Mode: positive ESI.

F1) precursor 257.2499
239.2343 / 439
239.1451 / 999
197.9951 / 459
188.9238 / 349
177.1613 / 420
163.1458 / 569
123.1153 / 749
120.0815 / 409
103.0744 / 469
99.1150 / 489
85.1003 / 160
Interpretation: No confident match or formula. Retention 48 s.

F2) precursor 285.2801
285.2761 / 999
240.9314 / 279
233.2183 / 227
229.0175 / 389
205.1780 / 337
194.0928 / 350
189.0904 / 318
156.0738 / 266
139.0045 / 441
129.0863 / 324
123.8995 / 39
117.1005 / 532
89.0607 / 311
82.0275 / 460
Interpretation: Best ion formula, uncertain: C18H37O2+. This scan alone may not settle the call. Some main peaks are unassigned, so the spectrum may be mixed. Retention 50 s.

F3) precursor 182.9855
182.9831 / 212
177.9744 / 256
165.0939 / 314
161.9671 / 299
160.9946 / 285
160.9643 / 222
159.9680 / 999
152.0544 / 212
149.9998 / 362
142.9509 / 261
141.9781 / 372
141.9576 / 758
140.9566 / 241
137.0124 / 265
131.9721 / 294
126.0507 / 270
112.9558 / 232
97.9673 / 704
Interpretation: Reads as inorganic or metal-containing ion. This scan alone may not settle the call. Confidence 0.78. Retention 51 s.

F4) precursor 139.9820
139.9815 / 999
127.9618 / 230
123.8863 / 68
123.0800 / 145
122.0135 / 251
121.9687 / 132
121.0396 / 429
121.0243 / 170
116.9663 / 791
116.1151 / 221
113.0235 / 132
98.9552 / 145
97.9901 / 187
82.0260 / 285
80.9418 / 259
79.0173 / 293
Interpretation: Reads as inorganic or metal-containing ion. This scan alone may not settle the call. Confidence 0.74. Retention 54 s.

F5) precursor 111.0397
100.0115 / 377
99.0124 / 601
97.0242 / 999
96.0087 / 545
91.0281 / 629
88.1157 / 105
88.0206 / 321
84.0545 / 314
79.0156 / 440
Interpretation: Unassigned. Retention 57 s.

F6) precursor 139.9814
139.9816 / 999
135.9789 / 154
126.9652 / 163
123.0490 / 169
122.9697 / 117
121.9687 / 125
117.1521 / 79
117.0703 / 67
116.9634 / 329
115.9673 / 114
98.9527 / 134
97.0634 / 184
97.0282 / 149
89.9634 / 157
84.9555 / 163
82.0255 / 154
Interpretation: Reads as inorganic or metal-containing ion. This scan alone may not settle the call. Confidence 0.75. Retention 59 s.

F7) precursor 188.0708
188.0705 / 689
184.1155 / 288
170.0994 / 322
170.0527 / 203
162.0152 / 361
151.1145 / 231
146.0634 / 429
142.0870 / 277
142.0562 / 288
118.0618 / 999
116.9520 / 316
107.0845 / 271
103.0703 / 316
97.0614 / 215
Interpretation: The ion is C11H10NO2+. This scan alone may not settle the call. Some main peaks are unassigned, so the spectrum may be mixed. Retention 61 s.

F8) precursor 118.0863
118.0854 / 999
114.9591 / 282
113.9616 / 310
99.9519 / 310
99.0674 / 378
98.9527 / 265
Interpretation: Best ion formula, uncertain: C5H12NO2+. Retention 61 s.

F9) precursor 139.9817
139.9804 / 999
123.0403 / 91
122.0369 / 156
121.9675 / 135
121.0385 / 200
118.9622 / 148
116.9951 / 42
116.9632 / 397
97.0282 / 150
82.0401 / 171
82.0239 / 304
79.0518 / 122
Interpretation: Reads as inorganic or metal-containing ion. This scan alone may not settle the call. Confidence 0.76. Retention 65 s.

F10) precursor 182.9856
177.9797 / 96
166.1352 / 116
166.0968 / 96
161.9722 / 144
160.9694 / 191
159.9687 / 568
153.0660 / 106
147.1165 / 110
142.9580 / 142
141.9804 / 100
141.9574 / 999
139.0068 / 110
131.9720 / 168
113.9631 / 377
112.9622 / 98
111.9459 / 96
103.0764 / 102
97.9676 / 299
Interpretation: Reads as inorganic or metal-containing ion. Confidence 0.80. Retention 68 s.

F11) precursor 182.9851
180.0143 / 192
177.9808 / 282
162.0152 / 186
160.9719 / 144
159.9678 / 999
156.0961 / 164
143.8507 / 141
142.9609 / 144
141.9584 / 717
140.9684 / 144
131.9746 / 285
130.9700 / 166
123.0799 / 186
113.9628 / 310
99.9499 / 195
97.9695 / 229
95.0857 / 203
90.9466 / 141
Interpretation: Reads as inorganic or metal-containing ion. This scan alone may not settle the call. Confidence 0.78. Retention 69 s.

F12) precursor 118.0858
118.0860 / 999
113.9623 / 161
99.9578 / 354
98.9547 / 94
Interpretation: Best ion formula, uncertain: C5H12NO2+. This scan alone may not settle the call. Retention 71 s.

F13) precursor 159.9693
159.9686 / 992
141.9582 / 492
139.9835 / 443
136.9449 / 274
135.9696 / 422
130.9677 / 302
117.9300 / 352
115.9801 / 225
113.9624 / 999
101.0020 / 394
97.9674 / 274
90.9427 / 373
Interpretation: Best ion formula, uncertain: C4H2NO4S+. This scan alone may not settle the call. Retention 75 s.

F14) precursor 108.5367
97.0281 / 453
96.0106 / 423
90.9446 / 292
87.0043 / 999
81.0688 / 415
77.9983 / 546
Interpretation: Reads as inorganic or metal-containing ion. This scan alone may not settle the call. Confidence 0.66. Retention 75 s.

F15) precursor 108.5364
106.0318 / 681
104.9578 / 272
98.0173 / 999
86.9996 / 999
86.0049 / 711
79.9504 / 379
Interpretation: Reads as inorganic or metal-containing ion. This scan alone may not settle the call. Confidence 0.75. Retention 78 s.

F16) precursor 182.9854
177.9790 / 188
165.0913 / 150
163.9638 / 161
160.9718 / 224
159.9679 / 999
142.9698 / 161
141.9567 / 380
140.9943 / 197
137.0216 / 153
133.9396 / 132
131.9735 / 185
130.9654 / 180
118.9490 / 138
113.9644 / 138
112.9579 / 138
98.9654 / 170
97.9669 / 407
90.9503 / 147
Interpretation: Reads as inorganic or metal-containing ion. This scan alone may not settle the call. Confidence 0.78. Retention 80 s.

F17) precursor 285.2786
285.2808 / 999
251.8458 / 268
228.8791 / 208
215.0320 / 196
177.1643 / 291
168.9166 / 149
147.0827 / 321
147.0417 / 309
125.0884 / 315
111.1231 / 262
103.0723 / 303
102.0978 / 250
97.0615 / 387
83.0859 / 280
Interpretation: Best ion formula, uncertain: C18H37O2+. This scan alone may not settle the call. Some main peaks are unassigned, so the spectrum may be mixed. Retention 82 s.

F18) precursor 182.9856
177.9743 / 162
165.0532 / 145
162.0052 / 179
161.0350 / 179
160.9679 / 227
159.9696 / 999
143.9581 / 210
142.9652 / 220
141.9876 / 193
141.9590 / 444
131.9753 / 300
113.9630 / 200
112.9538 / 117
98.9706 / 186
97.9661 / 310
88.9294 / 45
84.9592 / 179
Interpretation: Reads as inorganic or metal-containing ion. Confidence 0.80. Retention 83 s.

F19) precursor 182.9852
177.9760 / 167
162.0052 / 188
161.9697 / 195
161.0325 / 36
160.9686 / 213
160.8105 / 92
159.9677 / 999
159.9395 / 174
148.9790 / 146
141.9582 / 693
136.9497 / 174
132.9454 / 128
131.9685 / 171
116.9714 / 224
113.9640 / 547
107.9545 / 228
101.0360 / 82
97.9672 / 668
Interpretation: Reads as inorganic or metal-containing ion. Confidence 0.80. Retention 87 s.

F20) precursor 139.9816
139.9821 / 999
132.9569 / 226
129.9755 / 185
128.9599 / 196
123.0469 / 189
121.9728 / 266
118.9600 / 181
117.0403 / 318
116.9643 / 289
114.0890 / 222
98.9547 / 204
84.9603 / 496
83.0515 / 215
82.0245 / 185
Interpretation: Reads as inorganic or metal-containing ion. This scan alone may not settle the call. Confidence 0.76. Retention 88 s.

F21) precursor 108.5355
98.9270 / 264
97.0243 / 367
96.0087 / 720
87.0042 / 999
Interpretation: Reads as inorganic or metal-containing ion. This scan alone may not settle the call. Confidence 0.77. Retention 88 s.

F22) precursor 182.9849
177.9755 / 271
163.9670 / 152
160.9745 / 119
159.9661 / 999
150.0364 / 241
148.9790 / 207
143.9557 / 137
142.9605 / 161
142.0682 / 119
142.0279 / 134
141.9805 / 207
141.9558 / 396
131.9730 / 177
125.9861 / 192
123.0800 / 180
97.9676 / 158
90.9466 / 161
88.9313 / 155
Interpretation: Reads as inorganic or metal-containing ion. This scan alone may not settle the call. Confidence 0.78. Retention 89 s.

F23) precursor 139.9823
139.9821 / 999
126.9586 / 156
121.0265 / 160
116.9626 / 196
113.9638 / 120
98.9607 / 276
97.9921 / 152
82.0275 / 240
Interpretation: Reads as inorganic or metal-containing ion. This scan alone may not settle the call. Confidence 0.77. Retention 90 s.

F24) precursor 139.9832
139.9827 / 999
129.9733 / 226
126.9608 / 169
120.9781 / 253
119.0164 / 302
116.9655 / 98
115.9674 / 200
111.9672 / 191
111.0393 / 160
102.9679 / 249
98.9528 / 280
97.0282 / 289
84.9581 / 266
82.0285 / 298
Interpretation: Reads as inorganic or metal-containing ion. This scan alone may not settle the call. Confidence 0.62. Retention 91 s.

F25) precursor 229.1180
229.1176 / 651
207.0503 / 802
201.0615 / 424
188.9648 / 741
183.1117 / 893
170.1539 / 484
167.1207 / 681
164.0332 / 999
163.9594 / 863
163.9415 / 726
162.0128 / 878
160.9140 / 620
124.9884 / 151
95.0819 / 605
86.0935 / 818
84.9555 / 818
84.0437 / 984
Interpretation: The ion is C10H17N2O4+. This scan alone may not settle the call. Some main peaks are unassigned, so the spectrum may be mixed. Retention 92 s.

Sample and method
Species: Homo sapiens
Acquired on: maXis
Study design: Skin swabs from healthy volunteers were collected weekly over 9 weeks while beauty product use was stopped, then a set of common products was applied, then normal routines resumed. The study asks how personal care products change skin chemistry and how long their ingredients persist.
Sample: method: C18 positive ESI, maXis Q-TOF
Dataset: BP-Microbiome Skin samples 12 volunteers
